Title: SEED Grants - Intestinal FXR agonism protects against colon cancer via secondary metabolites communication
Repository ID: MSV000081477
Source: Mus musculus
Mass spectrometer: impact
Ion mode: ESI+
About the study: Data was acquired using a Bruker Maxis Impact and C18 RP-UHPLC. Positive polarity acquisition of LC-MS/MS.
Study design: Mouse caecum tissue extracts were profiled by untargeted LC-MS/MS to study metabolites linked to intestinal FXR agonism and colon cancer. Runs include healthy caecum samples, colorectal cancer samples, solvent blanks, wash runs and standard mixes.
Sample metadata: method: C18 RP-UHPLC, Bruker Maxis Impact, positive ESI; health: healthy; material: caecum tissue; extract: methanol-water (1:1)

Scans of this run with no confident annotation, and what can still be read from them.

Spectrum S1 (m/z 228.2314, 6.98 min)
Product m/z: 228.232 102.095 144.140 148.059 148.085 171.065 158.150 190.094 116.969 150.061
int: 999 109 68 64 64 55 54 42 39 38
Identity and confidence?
Ion formula C14H30NO+; adduct and structure open. This scan alone may not settle the call.

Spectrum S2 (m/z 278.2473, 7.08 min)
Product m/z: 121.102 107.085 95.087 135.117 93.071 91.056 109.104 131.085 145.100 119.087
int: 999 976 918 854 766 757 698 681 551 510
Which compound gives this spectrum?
Ion formula C18H32NO+; adduct and structure open. This scan alone may not settle the call.

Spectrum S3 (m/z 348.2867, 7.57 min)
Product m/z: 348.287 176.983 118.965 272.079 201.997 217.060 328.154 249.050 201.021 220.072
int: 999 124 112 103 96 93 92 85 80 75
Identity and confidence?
Ion formula C20H39NNaO2+; adduct and structure open. This ion alone may not settle the call.

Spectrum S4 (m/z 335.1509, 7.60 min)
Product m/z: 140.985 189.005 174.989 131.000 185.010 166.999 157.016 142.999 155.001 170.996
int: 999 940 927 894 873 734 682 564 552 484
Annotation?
Reads as nickel adduct ion (NiC18H29O2+).

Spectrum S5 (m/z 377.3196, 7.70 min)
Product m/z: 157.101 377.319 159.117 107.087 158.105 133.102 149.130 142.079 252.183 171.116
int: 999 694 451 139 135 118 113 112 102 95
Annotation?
Ion formula probably C28H41+.
Peaks: m/z 377.319 C28H41+ precursor | m/z 171.116 C13H15+ | m/z 159.117 C12H15+ | m/z 157.101 C12H13+ | m/z 133.102 C10H13+

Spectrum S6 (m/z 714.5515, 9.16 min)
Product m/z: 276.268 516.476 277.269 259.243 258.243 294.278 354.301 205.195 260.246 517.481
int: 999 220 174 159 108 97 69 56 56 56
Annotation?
Ion C40H76NO9+, likely [M+H]+ of C40H75NO9; structure open. Class: Sphingolipids.
Peaks: m/z 516.476 C34H62NO2+ (loss of C6H14O7) | m/z 354.301 C21H40NO3+ | m/z 294.278 C19H36NO+ | m/z 276.268 C19H34N+ | m/z 259.243 C19H31+ | m/z 258.243 C15H32NO2+ | m/z 205.195 C15H25+

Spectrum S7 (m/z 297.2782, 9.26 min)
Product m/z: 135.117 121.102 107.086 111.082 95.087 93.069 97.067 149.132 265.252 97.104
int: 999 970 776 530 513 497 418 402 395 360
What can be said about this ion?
Probably FA 18:1 methyl ester, C19H36O2, as [M+H]+.
Peaks: m/z 265.252 C18H33O+ (loss of CH4O) | m/z 149.132 C11H17+ (loss of C8H20O2) | m/z 135.117 C10H15+ (loss of C9H22O2) | m/z 121.102 C9H13+ (loss of C10H24O2) | m/z 107.086 C8H11+ (loss of C11H26O2) | m/z 93.069 C7H9+

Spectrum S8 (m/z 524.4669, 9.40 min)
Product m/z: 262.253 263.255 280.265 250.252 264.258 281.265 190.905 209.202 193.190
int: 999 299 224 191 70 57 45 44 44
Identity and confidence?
Ranked ion formulas (unconfirmed): C32H62NO4+ 0.14.

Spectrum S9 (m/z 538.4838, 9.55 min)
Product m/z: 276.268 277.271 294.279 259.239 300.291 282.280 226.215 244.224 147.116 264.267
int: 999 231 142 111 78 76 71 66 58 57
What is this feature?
Ranked ion formulas (unconfirmed): C33H64NO4+ 0.57. Under C33H64NO4+: peaks explained: 300.291 C18H38NO2+, 294.279 C19H36NO+, 282.280 C18H36NO+, 276.268 C19H34N+, 264.267 C18H34N+, 147.116 C11H15+.

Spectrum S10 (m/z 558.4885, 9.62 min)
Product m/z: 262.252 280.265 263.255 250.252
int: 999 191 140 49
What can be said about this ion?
Ion C36H64NO3+, likely [M+H]+ of C36H63NO3; structure open. Class: Fatty Acyls.
Peaks: m/z 280.265 C18H34NO+ | m/z 262.252 C18H32N+ | m/z 250.252 C17H32N+

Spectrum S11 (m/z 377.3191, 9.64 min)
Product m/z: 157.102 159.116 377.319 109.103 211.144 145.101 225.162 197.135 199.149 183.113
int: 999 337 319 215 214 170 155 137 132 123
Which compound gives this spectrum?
Small ions: 157.102 C12H13+, 145.101 C11H13+.

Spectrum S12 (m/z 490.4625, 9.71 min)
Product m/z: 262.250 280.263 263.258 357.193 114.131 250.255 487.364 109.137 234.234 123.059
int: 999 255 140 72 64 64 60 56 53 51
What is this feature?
Ion formula probably C32H60NO2+. This ion alone may not settle the call. Some main peaks are unassigned, so the spectrum may be mixed.

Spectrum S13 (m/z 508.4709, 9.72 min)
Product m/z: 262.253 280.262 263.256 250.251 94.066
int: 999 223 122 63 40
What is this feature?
Ranked ion formulas (unconfirmed): C32H62NO3+ 0.36.

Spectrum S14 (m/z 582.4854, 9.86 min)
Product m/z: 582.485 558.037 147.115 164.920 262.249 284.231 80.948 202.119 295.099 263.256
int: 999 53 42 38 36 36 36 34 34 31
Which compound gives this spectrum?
Ion formula C36H65NNaO3+; adduct and structure open. This ion alone may not settle the call.

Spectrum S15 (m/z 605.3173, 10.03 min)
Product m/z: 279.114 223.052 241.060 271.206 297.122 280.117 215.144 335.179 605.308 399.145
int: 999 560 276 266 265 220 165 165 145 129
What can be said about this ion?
[M+H]+ of C33H50O6P2; best candidate, uncertain: Bis (2,4-di-tert-butylphenyl) pentaerythritol diphosphite, CC(C)(C)c1ccc(OP2OCC3(CO2)COP(Oc2ccc(C(C)(C)C)cc2C(C)(C)C)OC3)c(C(C)(C)C)c1.
Candidates for C33H50O6P2 [M+H]+, with the chance of each: Bis (2,4-di-tert-butylphenyl) pentaerythritol diphosphite, CC(C)(C)c1ccc(OP2OCC3(CO2)COP(Oc2ccc(C(C)(C)C)cc2C(C)(C)C)OC3)c(C(C)(C)C)c1 67% | CC(C)(C)c1ccc(C(C)(C)C)c(OP2OCC3(CO2)COP(Oc2cc(C(C)(C)C)ccc2C(C)(C)C)OC3)c1 8% | none of these 25%
Peaks: m/z 335.179 C19H28O3P+ | m/z 271.206 C19H27O+ | m/z 223.052 C11H12O3P+

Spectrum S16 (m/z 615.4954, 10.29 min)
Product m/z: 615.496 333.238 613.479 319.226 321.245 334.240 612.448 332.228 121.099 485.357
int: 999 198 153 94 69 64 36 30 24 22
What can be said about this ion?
Not annotated.

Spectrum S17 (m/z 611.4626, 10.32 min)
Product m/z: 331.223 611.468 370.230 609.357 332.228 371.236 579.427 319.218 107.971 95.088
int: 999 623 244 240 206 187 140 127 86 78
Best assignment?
Ion formula probably C39H63O5+. This scan alone may not settle the call. Some main peaks are unassigned, so the spectrum may be mixed.
